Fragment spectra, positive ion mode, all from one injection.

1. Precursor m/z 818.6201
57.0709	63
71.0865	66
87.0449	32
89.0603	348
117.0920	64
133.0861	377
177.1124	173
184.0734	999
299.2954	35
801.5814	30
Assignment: Fragments with one fitting formula: 133.0861 C6H13O3+, 89.0603 C4H9O2+. Possible markers: 133.0861 (polyethylene glycol unit), 89.0603 (polyethylene glycol unit). RT = 12.2 min

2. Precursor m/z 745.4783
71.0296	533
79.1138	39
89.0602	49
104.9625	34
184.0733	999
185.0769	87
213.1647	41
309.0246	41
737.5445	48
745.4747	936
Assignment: A weak lead: PS 32:4, C38H66NO10P, [M+NH4]+. Estimated probability 0.50. RT = 12.2 min.
Assigned peaks: 213.1647: C16H21+ | 745.4747: C38H70N2O10P+ (precursor)

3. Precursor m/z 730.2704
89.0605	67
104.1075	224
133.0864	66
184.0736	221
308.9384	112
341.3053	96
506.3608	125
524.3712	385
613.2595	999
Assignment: Fragments with one fitting formula: 133.0864 C6H13O3+, 104.1075 C5H14NO+, 89.0605 C4H9O2+. Possible markers: 104.1075 (choline). RT = 12.4 min

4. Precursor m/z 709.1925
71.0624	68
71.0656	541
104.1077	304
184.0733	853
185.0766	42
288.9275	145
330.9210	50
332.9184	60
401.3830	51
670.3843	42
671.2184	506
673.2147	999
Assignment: Neutral losses: HCl to 673.2147. Fragments with one fitting formula: 104.1077 C5H14NO+. Possible markers: 104.1077 (choline). RT = 12.5 min

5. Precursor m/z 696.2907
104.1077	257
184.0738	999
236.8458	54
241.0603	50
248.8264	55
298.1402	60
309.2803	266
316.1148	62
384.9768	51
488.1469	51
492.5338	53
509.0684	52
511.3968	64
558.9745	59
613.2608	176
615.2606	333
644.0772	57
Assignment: Formula candidates: C26H50NO20+ 0.16. Fragments with one fitting formula: 104.1077 C5H14NO+. Possible markers: 104.1077 (choline). RT = 12.5 min

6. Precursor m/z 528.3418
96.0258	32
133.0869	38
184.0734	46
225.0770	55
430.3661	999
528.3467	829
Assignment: Formula candidates: C26H52NNaO6P+ 0.15. Neutral losses: H3PO4 to 430.3661. RT = 12.6 min

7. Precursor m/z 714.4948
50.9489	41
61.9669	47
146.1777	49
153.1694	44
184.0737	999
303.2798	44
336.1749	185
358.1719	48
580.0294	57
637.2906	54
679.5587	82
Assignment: Formula candidates: C42H68NO8+ 0.23. RT = 12.9 min

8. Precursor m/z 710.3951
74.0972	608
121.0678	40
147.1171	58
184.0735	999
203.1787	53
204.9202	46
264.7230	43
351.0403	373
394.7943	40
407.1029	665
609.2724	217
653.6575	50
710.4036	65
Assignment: Fragments with one fitting formula: 147.1171 C11H15+, 74.0972 C4H12N+. RT = 13.0 min

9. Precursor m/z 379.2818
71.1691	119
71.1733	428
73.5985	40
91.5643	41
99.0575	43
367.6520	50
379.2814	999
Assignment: The ion is C21H40NaO4+. This ion alone may not settle the call. RT = 13.1 min

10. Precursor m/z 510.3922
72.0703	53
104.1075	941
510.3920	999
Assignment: Likely formula C26H56NO6P ([M+H]+, ion C26H57NO6P+). Estimated probability 0.95. RT = 13.1 min.
Assigned peaks: 104.1075: C5H14NO+ | 510.3920: C26H57NO6P+ (precursor)

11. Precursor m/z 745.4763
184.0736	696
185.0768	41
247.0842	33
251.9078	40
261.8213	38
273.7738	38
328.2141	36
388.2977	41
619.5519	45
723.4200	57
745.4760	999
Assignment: Probably PS 32:4, C38H66NO10P, as [M+NH4]+. Estimated probability 0.72. RT = 13.1 min.
Assigned peaks: 247.0842: C9H16N2O4P+ | 388.2977: C21H43NO3P+ | 745.4760: C38H70N2O10P+ (precursor)

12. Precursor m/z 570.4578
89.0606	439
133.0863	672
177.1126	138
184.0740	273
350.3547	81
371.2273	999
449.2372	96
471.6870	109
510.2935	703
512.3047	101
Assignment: Tentative composition C29H64NO9+. Estimated probability 0.59. RT = 13.4 min.
Assigned peaks: 89.0606: C4H9O2+ | 133.0863: C6H13O3+ | 177.1126: C8H17O4+ | 371.2273: C16H35O9+
Possible structures for C29H60O9 [M+NH4]+ (probability): CCCCCCCCCCCCCOCCOCCOCCOCCOCCOCCOCCOCCO 9% | CC(C)CCCCCCCCCCOCCOCCOCCOCCOCCOCCOCCOCCO 3% | something else 88%

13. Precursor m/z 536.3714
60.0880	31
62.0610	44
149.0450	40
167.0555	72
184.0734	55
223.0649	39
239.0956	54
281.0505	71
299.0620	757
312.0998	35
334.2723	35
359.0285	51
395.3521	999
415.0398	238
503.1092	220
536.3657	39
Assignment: The ion is C27H55NO7P+. Much of the strong signal is not assigned to this ion. RT = 14.0 min

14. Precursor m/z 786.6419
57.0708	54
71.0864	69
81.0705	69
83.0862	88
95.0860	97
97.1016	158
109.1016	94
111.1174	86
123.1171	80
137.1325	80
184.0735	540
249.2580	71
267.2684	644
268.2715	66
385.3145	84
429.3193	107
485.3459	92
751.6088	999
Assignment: Fragments with one fitting formula: 137.1325 C10H17+, 123.1171 C9H15+, 111.1174 C8H15+, 109.1016 C8H13+, 97.1016 C7H13+, 95.0860 C7H11+, 83.0862 C6H11+, 81.0705 C6H9+. RT = 14.2 min

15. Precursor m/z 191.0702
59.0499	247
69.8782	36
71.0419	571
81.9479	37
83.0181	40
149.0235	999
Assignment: Tentative composition C11H11O3+. Estimated probability 0.73. RT = 14.2 min.
Assigned peaks: 59.0499: C3H7O+ | 149.0235: C8H5O3+ loss of C3H6

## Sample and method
Sample origin: Mus musculus
Acquired on: Q Exactive
Run details: material: whole brain; genotype: wild type; extract: chloroform lipid extract, 3x diluted
Dataset: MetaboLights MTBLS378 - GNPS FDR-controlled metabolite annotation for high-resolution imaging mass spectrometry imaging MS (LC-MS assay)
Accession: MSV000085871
